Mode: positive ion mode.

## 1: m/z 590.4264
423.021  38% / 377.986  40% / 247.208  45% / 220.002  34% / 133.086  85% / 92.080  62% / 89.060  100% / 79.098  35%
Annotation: Tentatively CCCCCCCCCc1ccc(OCCOCCOCCOCCOCCOCCOCCOCCO)cc1 (C31H56O9, [M+NH4]+). Some main peaks are unassigned, so the spectrum may be mixed. Retention 7.8 min. CE 30.

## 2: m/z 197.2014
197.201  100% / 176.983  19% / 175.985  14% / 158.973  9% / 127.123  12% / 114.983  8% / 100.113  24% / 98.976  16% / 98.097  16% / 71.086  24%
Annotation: Ion formula probably C12H25N2+. The call may need more than this one scan. Retention 7.7 min. CE 30.

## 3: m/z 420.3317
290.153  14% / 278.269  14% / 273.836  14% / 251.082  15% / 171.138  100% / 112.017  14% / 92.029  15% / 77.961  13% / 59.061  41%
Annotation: Ion formula probably C22H46NO6+. A better scan would help confirm this. Retention 7.6 min. CE 30.

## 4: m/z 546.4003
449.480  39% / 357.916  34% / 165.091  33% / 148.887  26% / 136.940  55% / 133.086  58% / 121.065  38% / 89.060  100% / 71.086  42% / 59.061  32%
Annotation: Ion formula probably C29H56NO8+. The call may need more than this one scan. Retention 7.7 min. CE 30.

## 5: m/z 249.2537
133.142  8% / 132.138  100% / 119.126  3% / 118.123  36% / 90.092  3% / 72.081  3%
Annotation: By mass alone: 132.138 C7H18NO+, 118.123 C6H16NO+. No confident formula. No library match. Retention 7.5 min. CE 30.

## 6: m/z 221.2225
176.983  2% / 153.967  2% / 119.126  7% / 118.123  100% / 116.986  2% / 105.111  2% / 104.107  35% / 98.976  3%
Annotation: By mass alone: 118.123 C6H16NO+, 104.107 C5H14NO+. No confident formula. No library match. Retention 8.0 min. CE 30.

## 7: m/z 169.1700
169.170  100% (C10H21N2+ precursor) / 141.127  21% / 123.117  19% (C9H15+ (loss of CH6N2)) / 111.092  18% (C6H11N2+ (loss of C4H10)) / 110.097  7% (C7H12N+ (loss of C3H9N)) / 100.113  18% (C6H14N+ (loss of C4H7N)) / 86.097  22% (C5H12N+ (loss of C5H9N)) / 83.086  8% (C6H11+ (loss of C4H10N2)) / 72.082  17% (C4H10N+ (loss of C6H11N)) / 71.086  18% (C5H11+ (loss of C5H10N2))
Annotation: Ion formula probably C10H21N2+. Retention 7.7 min. CE 30.

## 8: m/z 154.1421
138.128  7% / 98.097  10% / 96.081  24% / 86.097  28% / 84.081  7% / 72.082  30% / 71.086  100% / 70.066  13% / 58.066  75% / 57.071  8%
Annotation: The ion is C9H17N2+. The selected precursor is its M+1 isotope peak. Retention 7.7 min. CE 30.

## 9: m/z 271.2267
193.159  19% (C13H21O+ (loss of C3H10O2)) / 175.148  54% (C13H19+ (loss of C3H12O3)) / 119.086  18% (C9H11+) / 109.102  43% (C8H13+) / 104.993  100% / 97.102  19% (C7H13+) / 95.086  77% (C7H11+) / 92.077  21% / 83.086  36% (C6H11+) / 81.070  38% (C6H9+)
Annotation: Ion C16H31O3+, likely [M+H]+ of C16H30O3; structure open. Retention 7.6 min. CE 30.

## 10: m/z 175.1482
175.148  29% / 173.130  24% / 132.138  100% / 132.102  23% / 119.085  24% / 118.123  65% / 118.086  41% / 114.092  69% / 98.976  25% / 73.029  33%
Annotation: The ion is C13H19+. May be an in-source fragment. Some main peaks are unassigned, so the spectrum may be mixed. Retention 7.9 min. CE 30.

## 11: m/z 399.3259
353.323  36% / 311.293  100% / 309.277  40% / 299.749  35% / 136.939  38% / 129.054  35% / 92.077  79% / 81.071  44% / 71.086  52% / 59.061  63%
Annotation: Ion formula probably C27H43O2+. A better scan would help confirm this. Some main peaks are unassigned, so the spectrum may be mixed. Retention 7.8 min. CE 30.

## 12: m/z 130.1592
130.159  5% (C8H20N+ precursor) / 127.123  16% / 115.136  9% / 114.128  7% (C7H16N+ (loss of CH4)) / 100.112  11% (C6H14N+ (loss of C2H6)) / 90.092  100% / 88.113  8% (C5H14N+ (loss of C3H6)) / 86.097  94% (C5H12N+ (loss of C3H8)) / 72.082  62% (C4H10N+ (loss of C4H10)) / 58.066  27% (C3H8N+ (loss of C5H12))
Annotation: The ion is C8H20N+. Likely class: Organonitrogen compounds. Retention 7.6 min. CE 30.
Structure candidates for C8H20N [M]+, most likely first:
  0.06 diethyl-methyl-propylazanium, CCC[N+](C)(CC)CC
  0.04 Tetraethylammonium, CC[N+](CC)(CC)CC
  0.90 none of these

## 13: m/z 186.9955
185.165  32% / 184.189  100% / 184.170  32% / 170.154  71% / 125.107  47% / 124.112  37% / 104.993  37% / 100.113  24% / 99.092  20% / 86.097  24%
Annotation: No confident formula. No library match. Retention 7.8 min. CE 30.

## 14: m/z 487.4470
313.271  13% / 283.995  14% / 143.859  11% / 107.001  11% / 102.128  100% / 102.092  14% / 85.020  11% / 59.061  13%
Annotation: Candidate ion formulas, none certain: C28H59N2O4+ (score 0.65, explains 59%). Under C28H59N2O4+: main product ions: 102.128 C6H16N+, 102.092 C5H12NO+, 59.061 C2H7N2+. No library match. Retention 7.8 min. CE 30.

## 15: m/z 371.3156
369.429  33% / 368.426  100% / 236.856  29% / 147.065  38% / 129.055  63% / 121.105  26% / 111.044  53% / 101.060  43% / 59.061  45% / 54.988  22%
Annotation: The ion is C22H43O4+. Some main peaks are unassigned, so the spectrum may be mixed. Retention 7.9 min. CE 30.

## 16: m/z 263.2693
146.154  19% (C8H20NO+) / 133.142  9% / 132.138  100% (C7H18NO+) / 118.123  3% / 98.976  3% / 90.092  2% / 86.097  3% / 72.081  2%
Annotation: Ion C14H35N2O2+, likely [2M+H]+ of C7H17NO; structure open. Likely class: Organonitrogen compounds. This ion alone may not settle the call. Retention 7.9 min. CE 30.

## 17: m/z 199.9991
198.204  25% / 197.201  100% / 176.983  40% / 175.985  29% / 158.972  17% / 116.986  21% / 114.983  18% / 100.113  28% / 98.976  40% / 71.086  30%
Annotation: No confident formula. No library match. The spectrum may be mixed. Retention 7.5 min. CE 30.

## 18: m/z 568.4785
548.483  36% / 167.790  30% / 133.086  58% / 102.941  30% / 89.060  100% / 66.000  28% / 59.061  27% / 57.070  25% (C4H9+)
Annotation: Ion C30H66NO8+, likely [M+NH4]+ of C30H62O8; structure open. Retention 7.7 min. CE 30.
Structure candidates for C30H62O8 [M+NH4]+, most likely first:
  0.46 CCCCCCCCCCCCCCCCOCCOCCOCCOCCOCCOCCOCCO
  0.13 CCCCCCCCOCCOCCOCCOCCOCCOCCOCCOCCCCCCCC
  0.09 CCCCCCCCCCOCCOCCOCCOCCOCCOCCOCCOCCCCCC
  0.32 none of these

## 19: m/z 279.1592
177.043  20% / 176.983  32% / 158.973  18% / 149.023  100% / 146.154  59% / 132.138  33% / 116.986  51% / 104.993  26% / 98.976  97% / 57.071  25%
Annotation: [M+H]+ of C16H22O4; a weak lead is Dibutyl phthalate, CCCCOC(=O)c1ccccc1C(=O)OCCCC or something close to it. Some main peaks are unassigned, so the spectrum may be mixed. Retention 7.8 min. CE 30.

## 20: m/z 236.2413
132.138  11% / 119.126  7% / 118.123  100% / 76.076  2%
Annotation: No confident formula. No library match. Retention 7.6 min. CE 30.

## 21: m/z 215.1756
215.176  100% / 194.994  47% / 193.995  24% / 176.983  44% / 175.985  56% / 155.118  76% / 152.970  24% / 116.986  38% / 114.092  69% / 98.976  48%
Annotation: Ion formula probably C11H23N2O2+. The call may need more than this one scan. Some main peaks are unassigned, so the spectrum may be mixed. Retention 7.8 min. CE 30.

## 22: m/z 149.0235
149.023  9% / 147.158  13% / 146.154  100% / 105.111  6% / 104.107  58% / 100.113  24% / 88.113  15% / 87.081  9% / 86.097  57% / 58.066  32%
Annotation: No confident formula. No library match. Retention 7.6 min. CE 30.

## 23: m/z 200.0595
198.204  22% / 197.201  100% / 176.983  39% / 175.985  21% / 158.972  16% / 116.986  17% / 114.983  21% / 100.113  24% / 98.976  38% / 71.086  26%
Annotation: By mass alone: 71.086 C5H11+. No confident formula. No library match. The spectrum may be mixed. Retention 7.9 min. CE 30.

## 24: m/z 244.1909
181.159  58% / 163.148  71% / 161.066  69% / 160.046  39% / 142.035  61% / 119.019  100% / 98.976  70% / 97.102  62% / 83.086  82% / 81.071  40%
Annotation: The ion is C13H26NO3+. The spectrum may be mixed. Retention 7.8 min. CE 30.

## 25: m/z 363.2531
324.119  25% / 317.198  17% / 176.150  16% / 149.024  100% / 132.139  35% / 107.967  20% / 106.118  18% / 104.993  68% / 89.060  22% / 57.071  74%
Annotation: By mass alone: 132.139 C7H18NO+, 89.060 C4H9O2+, 57.071 C4H9+. No confident formula. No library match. Retention 7.8 min. CE 30.

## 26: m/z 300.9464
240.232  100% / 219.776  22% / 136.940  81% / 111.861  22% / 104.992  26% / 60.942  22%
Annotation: Probably not a sample metabolite as such: salt cluster ion, C4H9O8PNa2K+. The spectrum may be mixed. Retention 7.8 min. CE 30.

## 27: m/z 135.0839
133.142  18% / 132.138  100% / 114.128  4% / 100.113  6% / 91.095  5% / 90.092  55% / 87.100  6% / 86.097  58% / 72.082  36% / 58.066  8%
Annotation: By mass alone: 72.082 C4H10N+. No confident formula. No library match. Retention 7.7 min. CE 30.

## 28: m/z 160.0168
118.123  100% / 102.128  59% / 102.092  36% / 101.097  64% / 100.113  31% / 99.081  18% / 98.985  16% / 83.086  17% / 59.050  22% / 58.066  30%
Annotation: No confident formula. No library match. The spectrum may be mixed. Retention 7.6 min. CE 30.

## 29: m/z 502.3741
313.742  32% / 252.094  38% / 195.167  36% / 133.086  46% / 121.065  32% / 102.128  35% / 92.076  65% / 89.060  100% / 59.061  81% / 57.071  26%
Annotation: Ion formula probably C27H52NO7+. Retention 7.7 min. CE 30.

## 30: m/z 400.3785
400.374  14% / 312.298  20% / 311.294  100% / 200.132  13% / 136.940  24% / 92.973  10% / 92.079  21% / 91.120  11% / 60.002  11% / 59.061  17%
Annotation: Ion formula probably C24H50NO3+. Some main peaks are unassigned, so the spectrum may be mixed. Retention 7.6 min. CE 30.

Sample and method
Source: Homo sapiens
MS platform: Thermo Q Exactive Orbitrap
Study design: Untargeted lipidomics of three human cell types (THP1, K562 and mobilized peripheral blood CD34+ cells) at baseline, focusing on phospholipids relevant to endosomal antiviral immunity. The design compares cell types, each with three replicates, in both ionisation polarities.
Strain: mobilized peripheral blood CD34+ cells
Material: cultured cells
This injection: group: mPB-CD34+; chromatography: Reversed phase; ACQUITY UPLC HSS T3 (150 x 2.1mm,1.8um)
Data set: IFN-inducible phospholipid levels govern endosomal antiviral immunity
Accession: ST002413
